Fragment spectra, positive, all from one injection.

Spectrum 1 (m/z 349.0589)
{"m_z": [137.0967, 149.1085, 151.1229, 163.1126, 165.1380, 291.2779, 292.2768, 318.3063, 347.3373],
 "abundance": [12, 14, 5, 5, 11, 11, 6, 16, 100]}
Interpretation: By mass alone: 137.0967 C9H13O+. Formula: undetermined. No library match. tR 9.1 min.

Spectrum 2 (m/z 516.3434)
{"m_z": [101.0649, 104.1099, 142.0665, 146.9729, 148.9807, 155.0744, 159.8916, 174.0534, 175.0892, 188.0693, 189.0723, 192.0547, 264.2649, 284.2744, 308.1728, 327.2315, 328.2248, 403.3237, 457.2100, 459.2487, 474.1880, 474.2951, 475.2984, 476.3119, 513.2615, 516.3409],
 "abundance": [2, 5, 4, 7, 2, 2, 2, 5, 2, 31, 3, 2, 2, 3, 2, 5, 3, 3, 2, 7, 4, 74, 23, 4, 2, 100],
 "ion": ["", "", "", "", "", "", "", "", "", "C11H10NO2+", "", "", "", "", "", "C22H31O2+", "", "", "", "", "", "C29H41NNaO3+ loss of C3H6", "", "", "", "C32H47NNaO3+ precursor"]}
Interpretation: Ion formula probably C32H47NNaO3+. This ion alone may not settle the call. Confidence 0.86. tR 8.0 min.

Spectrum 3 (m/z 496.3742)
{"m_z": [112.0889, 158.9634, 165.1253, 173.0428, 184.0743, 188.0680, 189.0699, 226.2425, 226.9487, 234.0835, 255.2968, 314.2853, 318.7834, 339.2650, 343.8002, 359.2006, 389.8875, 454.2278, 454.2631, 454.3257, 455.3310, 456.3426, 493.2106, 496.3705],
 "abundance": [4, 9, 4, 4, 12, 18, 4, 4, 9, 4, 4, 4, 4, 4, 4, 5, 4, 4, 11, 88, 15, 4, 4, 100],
 "ion": ["", "", "", "", "C12H10NO+", "", "", "", "", "", "", "C22H36N+", "", "", "", "", "", "", "", "C27H45NNaO3+ loss of C3H6", "", "", "", "C30H51NNaO3+ precursor"]}
Interpretation: Ion C30H51NNaO3+, likely [M+Na]+ of C30H51NO3; structure open. This ion alone may not settle the call. Confidence 0.85. tR 8.6 min.

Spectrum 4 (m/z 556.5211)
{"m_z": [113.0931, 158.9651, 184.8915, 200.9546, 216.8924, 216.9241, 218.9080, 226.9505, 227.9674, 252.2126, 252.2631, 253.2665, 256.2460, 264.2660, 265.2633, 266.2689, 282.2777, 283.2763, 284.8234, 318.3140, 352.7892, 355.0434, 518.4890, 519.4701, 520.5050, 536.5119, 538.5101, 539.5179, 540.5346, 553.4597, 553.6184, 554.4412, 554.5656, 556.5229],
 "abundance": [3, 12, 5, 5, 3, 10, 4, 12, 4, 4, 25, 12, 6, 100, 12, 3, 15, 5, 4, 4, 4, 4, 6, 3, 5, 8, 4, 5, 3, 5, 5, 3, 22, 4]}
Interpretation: Formula candidates: C36H66N3O+ (score 0.09, explains 33%). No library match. tR 9.0 min.

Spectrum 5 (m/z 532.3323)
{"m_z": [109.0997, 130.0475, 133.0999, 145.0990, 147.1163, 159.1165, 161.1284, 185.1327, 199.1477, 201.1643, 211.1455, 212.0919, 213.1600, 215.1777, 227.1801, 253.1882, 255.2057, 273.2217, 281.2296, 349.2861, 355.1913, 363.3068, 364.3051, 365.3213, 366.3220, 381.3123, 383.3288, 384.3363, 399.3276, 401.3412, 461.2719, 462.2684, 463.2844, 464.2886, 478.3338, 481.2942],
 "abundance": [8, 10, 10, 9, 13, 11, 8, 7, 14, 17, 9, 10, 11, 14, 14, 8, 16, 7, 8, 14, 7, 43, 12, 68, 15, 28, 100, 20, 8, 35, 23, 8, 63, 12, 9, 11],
 "ion": ["C8H13+", "", "C10H13+", "C11H13+", "C11H15+", "C12H15+", "", "C14H17+", "C15H19+", "", "C16H19+", "C10H14NO4+", "", "C16H23+", "", "", "", "", "C18H33S+", "C26H37+", "C19H31O4S+", "", "", "C24H45S+", "", "", "C24H47OS+", "", "C24H47O2S+", "C24H49O2S+", "C27H41O4S+ loss of H9NO3", "C26H40NO4S+ loss of CH10O3", "", "", "", ""]}
Interpretation: Ion C27H50NO7S+, likely [M+NH4]+ of C27H46O7S; structure open. Likely class: Steroids and steroid derivatives. Confidence 0.78. tR 5.3 min.

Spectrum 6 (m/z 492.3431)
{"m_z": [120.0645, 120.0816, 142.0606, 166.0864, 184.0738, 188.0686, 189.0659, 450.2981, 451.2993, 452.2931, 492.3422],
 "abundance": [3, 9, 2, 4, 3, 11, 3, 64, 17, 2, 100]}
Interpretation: Mass differences fit C3H6 to 450.2981. Formula candidates: C25H51NO6P+ (score 0.50, explains 88%). The first would be C25H50NO6P as [M+H]+. If C25H51NO6P+: main product ions: 450.2981 C22H45NO6P+, 189.0659 C8H14O3P+, 166.0864 C9H12NO2+, 120.0816 C8H10N+. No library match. tR 8.0 min.

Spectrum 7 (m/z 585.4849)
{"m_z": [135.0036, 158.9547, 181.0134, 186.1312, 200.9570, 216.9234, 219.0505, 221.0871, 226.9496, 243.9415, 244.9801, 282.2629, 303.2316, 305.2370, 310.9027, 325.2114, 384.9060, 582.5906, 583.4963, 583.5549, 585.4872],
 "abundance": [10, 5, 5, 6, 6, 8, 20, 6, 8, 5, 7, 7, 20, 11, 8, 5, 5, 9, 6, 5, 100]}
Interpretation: Ion formula probably C38H65O4+. This ion alone may not settle the call. tR 9.7 min.

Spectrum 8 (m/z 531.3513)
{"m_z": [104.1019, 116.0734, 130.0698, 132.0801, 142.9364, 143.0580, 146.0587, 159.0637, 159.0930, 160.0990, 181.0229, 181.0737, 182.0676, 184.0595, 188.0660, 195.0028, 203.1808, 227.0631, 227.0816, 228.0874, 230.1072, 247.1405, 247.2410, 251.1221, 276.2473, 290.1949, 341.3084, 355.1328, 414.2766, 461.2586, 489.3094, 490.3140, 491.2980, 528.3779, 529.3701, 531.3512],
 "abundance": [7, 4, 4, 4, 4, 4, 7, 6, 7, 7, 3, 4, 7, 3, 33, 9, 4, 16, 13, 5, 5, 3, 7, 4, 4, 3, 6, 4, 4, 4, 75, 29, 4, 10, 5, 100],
 "ion": ["", "", "", "C9H10N+", "", "C7H8N2Na+", "C9H8NO+", "", "", "", "", "", "", "", "C9H11NNaO2+", "", "", "", "", "", "", "C12H20N2NaO2+", "C18H31+", "", "", "", "", "", "", "", "C29H42N2NaO3+ loss of C3H6", "", "", "", "", "C32H48N2NaO3+ precursor"]}
Interpretation: Ion formula probably C32H48N2NaO3+. This ion alone may not settle the call. Confidence 0.64. tR 7.8 min.

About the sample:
Source given for the study: animalia
MS platform: maXis
Preparation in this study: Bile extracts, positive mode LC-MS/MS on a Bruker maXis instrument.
Material: bile
Method: positive mode LC-MS/MS, maXis
Data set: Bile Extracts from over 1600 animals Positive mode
